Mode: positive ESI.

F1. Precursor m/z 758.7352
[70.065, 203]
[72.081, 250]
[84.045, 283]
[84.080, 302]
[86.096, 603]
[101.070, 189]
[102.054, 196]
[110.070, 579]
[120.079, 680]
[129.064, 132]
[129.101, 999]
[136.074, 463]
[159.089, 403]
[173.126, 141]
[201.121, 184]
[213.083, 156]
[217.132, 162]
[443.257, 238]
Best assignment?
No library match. No formula scored well. Small ions: 102.054 C4H8NO2+, 86.096 C5H12N+, 84.080 C5H10N+, 84.045 C4H6NO+, 70.065 C4H8N+. Possible markers: 86.096 (leucine or isoleucine immonium), 84.080 (lysine or pipecolate immonium), 84.045 (glutamate or glutamine fragment). Elutes at 280 s.

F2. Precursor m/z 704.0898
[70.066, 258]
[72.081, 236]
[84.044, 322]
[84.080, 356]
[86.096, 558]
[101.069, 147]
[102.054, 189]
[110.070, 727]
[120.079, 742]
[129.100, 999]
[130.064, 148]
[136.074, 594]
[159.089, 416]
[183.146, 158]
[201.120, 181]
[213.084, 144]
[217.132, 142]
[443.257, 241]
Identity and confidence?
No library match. No formula scored well. Small ions: 86.096 C5H12N+, 84.080 C5H10N+, 84.044 C4H6NO+, 70.066 C4H8N+. Possible markers: 86.096 (leucine or isoleucine immonium), 84.080 (lysine or pipecolate immonium), 84.044 (glutamate or glutamine fragment). Elutes at 280 s.

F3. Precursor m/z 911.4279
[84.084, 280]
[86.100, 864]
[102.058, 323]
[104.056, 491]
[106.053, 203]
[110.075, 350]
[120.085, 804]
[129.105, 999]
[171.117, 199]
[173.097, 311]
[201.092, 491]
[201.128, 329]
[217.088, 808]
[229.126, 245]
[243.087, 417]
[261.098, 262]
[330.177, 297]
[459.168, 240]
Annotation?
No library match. No formula scored well. Elutes at 275 s.

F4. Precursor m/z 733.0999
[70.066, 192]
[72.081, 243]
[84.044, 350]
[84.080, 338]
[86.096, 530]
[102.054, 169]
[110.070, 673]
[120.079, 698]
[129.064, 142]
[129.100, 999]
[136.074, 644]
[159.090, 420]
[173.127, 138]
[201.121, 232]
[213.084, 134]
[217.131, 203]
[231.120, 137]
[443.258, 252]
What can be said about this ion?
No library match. No formula scored well. Small ions: 86.096 C5H12N+, 84.080 C5H10N+, 84.044 C4H6NO+, 72.081 C4H10N+. Possible markers: 86.096 (leucine or isoleucine immonium), 84.080 (lysine or pipecolate immonium), 84.044 (glutamate or glutamine fragment). Elutes at 280 s.

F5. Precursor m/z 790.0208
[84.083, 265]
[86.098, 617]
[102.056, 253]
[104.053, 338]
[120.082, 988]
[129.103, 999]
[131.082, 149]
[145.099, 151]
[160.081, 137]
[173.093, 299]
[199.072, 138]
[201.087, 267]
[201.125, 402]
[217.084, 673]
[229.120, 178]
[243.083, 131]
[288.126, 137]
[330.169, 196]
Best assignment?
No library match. No formula scored well. Elutes at 272 s.

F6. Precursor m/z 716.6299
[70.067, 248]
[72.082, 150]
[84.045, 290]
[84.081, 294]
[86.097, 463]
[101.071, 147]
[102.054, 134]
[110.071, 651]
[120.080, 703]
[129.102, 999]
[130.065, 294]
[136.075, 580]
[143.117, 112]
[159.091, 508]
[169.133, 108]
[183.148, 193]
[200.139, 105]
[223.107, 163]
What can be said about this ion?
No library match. No formula scored well. Small ions: 136.075 C8H10NO+, 130.065 C9H8N+, 110.071 C5H8N3+, 102.054 C4H8NO2+, 101.071 C4H9N2O+, 86.097 C5H12N+, 84.081 C5H10N+, 84.045 C4H6NO+. Possible markers: 136.075 (tyrosine immonium), 130.065 (indole methylene), 110.071 (histidine immonium). Elutes at 288 s.

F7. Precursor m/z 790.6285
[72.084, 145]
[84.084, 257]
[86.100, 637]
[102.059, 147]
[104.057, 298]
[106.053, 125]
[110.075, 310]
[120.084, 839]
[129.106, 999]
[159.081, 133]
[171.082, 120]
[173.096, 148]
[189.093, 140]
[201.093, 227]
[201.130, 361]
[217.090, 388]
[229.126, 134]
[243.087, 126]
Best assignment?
Best ion formula, uncertain: C44H89NO8P+. Some main peaks are unassigned, so the spectrum may be mixed. Elutes at 277 s.

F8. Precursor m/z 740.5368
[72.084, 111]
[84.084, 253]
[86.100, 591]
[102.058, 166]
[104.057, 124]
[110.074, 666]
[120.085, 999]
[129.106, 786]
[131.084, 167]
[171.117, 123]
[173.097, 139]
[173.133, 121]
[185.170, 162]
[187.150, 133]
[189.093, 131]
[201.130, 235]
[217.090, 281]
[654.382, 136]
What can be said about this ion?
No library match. No formula scored well. Small ions: 173.133 C13H17+, 131.084 C10H11+. Elutes at 276 s.

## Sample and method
Source: Rattus sp.
MS platform: maXis
Preparation in this study: C18 reversed-phase UHPLC with Bruker maXis Impact, positive polarity LC-MS/MS.
Material: pelvic floor muscle
Extract: dilution 1X
Title: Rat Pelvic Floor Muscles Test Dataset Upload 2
